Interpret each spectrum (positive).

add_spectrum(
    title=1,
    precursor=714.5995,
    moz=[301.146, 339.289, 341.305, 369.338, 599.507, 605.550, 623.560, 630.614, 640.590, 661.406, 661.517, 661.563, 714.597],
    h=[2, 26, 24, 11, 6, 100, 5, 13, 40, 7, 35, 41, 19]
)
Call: Best ion formula, uncertain: C45H80NO5+. (p = 0.58). tR 506 s.
Peaks:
339.289 C21H39O3+
341.305 C21H41O3+
369.338 C23H45O3+
599.507 C39H67O4+
605.550 C39H73O4+
623.560 C39H75O5+ (loss of C6H5N)
661.563 C41H75NO5+•
714.597 C45H80NO5+ precursor

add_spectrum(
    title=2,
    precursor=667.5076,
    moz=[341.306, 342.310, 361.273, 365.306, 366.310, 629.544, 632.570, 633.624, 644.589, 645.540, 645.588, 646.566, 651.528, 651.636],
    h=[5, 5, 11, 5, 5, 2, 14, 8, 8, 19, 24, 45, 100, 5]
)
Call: Best ion formula, uncertain: C41H72KO4+. This ion alone may not settle the call. Much of the strong signal is not assigned to this ion. tR 509 s.

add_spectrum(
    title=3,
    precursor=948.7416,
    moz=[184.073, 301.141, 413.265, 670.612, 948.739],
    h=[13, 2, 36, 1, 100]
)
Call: Best ion formula, uncertain: C56H103NO8P+. (p = 0.67). tR 516 s.
Peaks:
184.073 C5H15NO4P+
301.141 C11H26O7P+
413.265 C19H42O7P+
948.739 C56H103NO8P+ precursor

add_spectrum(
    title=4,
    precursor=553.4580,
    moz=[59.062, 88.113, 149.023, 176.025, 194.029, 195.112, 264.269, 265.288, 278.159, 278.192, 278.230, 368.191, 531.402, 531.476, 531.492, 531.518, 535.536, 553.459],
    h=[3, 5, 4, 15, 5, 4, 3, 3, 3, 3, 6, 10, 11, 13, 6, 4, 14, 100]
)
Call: Ion formula C35H62NaO3+; adduct and structure open. This ion alone may not settle the call. tR 489 s.

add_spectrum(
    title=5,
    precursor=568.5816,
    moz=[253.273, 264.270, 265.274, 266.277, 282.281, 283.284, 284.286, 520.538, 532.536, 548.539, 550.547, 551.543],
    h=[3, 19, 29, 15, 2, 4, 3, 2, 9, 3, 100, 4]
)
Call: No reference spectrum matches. Formula candidates: C40H74N+ 0.64. tR 443 s.

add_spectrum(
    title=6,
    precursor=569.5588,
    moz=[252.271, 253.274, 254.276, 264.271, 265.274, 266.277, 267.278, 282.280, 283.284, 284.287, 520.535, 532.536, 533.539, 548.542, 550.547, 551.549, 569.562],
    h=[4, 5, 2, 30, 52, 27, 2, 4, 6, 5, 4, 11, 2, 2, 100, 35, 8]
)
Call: Best ion formula, uncertain: C35H73N2O3+. (p = 0.51). tR 444 s.
Peaks:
264.271 C18H34N+
569.562 C35H73N2O3+ precursor

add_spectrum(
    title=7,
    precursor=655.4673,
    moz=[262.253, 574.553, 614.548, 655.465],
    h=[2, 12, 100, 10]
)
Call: Ion formula C37H68O7P+; adduct and structure open. A better scan would help confirm this. Much of the strong signal is not assigned to this ion. tR 453 s.

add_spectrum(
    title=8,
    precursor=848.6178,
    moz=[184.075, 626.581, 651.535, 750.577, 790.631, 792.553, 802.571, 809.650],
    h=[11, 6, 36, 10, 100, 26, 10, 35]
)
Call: Best ion formula, uncertain: C49H87NO8P+. tR 457 s.

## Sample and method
Sample origin: Mus musculus
Sample metadata: sex: female; genotype: ABCA1/ABCG1 double knockout, macrophage specific (LysM Cre); material: retinal tissue; time: 1 year old; method: QTOF positive mode
Study: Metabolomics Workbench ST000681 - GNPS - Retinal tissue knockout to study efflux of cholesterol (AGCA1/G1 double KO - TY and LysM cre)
